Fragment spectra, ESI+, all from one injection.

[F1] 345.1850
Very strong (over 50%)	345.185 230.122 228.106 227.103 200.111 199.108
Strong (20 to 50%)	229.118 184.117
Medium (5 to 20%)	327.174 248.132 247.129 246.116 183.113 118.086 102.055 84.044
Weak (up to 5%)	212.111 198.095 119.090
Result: Tentative composition C16H29N2O4S+. (p = 0.59). Eluted at 0.8 min.
Peak formulas, by exact mass: 345.185: precursor | 327.174: C16H27N2O3S+ (loss of H2O) | 248.132: C11H22NO3S+ (loss of C5H7NO) | 246.116: C11H20NO3S+ (loss of C5H9NO) | 230.122: C11H20NO2S+ (loss of C5H9NO2) | 229.118: C10H17N2O4+ (loss of C6H12S) | 228.106: C11H18NO2S+ (loss of C5H11NO2) | 227.103: C10H15N2O4+ (loss of C6H14S) | 200.111: C10H18NOS+ (loss of C6H11NO3) | 199.108: C9H15N2O3+ (loss of C7H14OS) | 198.095: C10H16NOS+ (loss of C6H13NO3) | 184.117: C10H18NS+ (loss of C6H11NO4) | 183.113: C9H15N2O2+ (loss of C7H14O2S) | 119.090: C6H15S+ | 118.086: C5H12NO2+ | 102.055: C4H8NO2+ | 84.044: C4H6NO+

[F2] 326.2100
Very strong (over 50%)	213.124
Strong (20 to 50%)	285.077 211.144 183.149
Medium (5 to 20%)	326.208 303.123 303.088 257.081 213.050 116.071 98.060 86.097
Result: Small ions: 116.071 C5H10NO2+, 98.060 C5H8NO+, 86.097 C5H12N+. Formula: undetermined. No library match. Eluted at 0.9 min.

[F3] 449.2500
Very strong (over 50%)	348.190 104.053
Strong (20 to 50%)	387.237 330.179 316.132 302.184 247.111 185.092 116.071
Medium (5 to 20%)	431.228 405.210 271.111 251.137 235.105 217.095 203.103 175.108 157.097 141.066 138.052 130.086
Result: Small ions: 157.097 C7H13N2O2+, 141.066 C6H9N2O2+, 130.086 C6H12NO2+, 116.071 C5H10NO2+. Formula: undetermined. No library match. Eluted at 1.4 min.

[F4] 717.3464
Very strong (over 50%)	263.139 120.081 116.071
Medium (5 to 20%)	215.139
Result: Small ions: 120.081 C8H10N+, 116.071 C5H10NO2+. Formula: undetermined. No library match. Eluted at 1.7 min.

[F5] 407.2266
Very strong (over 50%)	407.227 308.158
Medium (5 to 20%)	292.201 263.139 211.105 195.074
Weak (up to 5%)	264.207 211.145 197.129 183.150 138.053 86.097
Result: Tentative composition C18H32N4NaO5+. (p = 0.51). Eluted at 2.0 min.
Peak formulas, by exact mass: 407.227: precursor | 308.158: C13H23N3NaO4+ (loss of C5H9NO) | 292.201: C14H27N3NaO2+ (loss of C4H5NO3) | 263.139: C14H19N2O3+ (loss of C4H13N2NaO2) | 211.105: C8H16N2NaO3+ (loss of C10H16N2O2) | 195.074: C7H12N2NaO3+ | 183.150: C10H19N2O+

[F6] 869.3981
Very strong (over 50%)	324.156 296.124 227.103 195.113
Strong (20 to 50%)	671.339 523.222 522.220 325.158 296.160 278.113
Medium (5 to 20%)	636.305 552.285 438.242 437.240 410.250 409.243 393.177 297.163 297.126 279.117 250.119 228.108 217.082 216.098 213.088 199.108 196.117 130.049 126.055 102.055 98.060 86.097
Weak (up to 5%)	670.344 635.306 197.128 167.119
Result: Small ions: 130.049 C5H8NO3+, 126.055 C6H8NO2+, 102.055 C4H8NO2+, 98.060 C5H8NO+, 86.097 C5H12N+. Formula: undetermined. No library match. Eluted at 2.1 min.

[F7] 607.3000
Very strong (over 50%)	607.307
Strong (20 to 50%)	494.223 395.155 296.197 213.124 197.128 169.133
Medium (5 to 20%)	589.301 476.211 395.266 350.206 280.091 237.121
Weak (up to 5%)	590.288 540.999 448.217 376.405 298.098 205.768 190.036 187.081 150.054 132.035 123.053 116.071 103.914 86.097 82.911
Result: Small ions: 116.071 C5H10NO2+, 86.097 C5H12N+. Formula: undetermined. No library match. Eluted at 2.2 min.

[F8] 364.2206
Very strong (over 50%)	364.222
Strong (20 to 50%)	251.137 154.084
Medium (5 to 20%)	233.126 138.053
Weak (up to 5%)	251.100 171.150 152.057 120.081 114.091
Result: [M+Na]+ of C17H31N3O4; a weak lead is diprotin A, CCC(C)C(N)C(=O)N1CCCC1C(=O)NC(C(=O)O)C(C)CC or something close to it. (p = 0.58). Eluted at 2.4 min.
Chance of each structure for C17H31N3O4 [M+Na]+: diprotin A, CCC(C)C(N)C(=O)N1CCCC1C(=O)NC(C(=O)O)C(C)CC: 0.19 | not listed: 0.81
Peak formulas, by exact mass: 364.222: precursor | 251.137: C11H20N2NaO3+ (loss of C6H11NO) | 251.100: C10H16N2NaO4+ (loss of C7H15N) | 233.126: C11H18N2NaO2+ (loss of C6H13NO2) | 171.150: C9H19N2O+ (loss of C8H12NNaO3) | 154.084: C6H13NNaO2+ | 138.053: C5H9NNaO2+ | 120.081: C8H10N+

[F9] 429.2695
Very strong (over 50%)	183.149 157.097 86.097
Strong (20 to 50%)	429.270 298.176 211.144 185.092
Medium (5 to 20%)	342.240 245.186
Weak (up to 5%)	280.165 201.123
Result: Small ions: 157.097 C7H13N2O2+, 86.097 C5H12N+. Candidate ion formulas, none certain: C20H37N4O6+ (95% of fragment height). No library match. Eluted at 2.4 min.

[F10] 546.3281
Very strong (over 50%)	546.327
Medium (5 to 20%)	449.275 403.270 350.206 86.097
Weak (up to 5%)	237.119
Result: Likely formula C26H45N5O6 ([M+Na]+, ion C26H45N5NaO6+). A better scan would help confirm this. (p = 0.85). Eluted at 2.5 min.
Chance of each structure for C26H45N5O6 [M+Na]+: CCC(C)C(N)C(=O)NC(C(=O)N1CCCC1C(=O)NC(C(=O)N1CCCC1C(=O)O)C(C)C)C(C)C (in silico): 0.11 | CC(C)CC(NC(=O)C(N)C(C)C)C(=O)N1CCCC1C(=O)NC(C(=O)N1CCCC1C(=O)O)C(C)C: 0.07 | CC(C)CC(N)C(=O)NC(C(=O)N1CCCC1C(=O)NC(C(=O)N1CCCC1C(=O)O)C(C)C)C(C)C (in silico): 0.04 | not listed: 0.78
Peak formulas, by exact mass: 546.327: precursor | 237.119: C7H17N4O5+ | 86.097: C5H12N+

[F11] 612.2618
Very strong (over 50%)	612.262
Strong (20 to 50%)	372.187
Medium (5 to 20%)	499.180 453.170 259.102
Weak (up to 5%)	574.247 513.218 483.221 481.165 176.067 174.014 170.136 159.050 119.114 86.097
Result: Candidate ion formulas, none certain: C24H42N3O15+ (87% of fragment height). The first would be C24H41N3O15 as [M+H]+. Assuming C24H42N3O15+: fragment formulas: 574.247 C21H40N3O15+, 513.218 C21H37O14+, 499.180 C23H31O12+, 481.165 C18H29N2O13+, 453.170 C17H29N2O12+, 372.187 C14H30NO10+, 259.102 C8H19O9+, 176.067 C5H10N3O4+, 174.014 C4H4N3O5+, 86.097 C5H12N+. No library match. Eluted at 2.5 min.

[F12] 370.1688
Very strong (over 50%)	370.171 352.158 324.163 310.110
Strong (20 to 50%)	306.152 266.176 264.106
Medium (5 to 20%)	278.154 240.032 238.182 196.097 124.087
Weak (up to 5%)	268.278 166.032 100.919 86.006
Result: Mass differences fit H2O to 352.158, CH2O2 to 324.163, CH2O2 + H2O to 306.152. Candidate ion formulas, none certain: C18H28NO5S+ (85% of fragment height). The first would be C18H27NO5S as [M+H]+. Assuming C18H28NO5S+: assigned ions: 352.158 C18H26NO4S+, 324.163 C17H26NO3S+, 310.110 C15H20NO4S+, 306.152 C17H24NO2S+, 266.176 C15H24NO3+, 264.106 C14H18NO2S+, 240.032 C10H10NO4S+, 196.097 C10H14NO3+, 166.032 C8H8NOS+, 86.006 C3H4NS+. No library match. Eluted at 5.0 min.

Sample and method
Listed for the study as a whole: Pseudomonas, Bacillus
Acquired on: Q Exactive
Medium: LB agar
Time: 96 h
Dataset: Pseud Bac timecourse 2
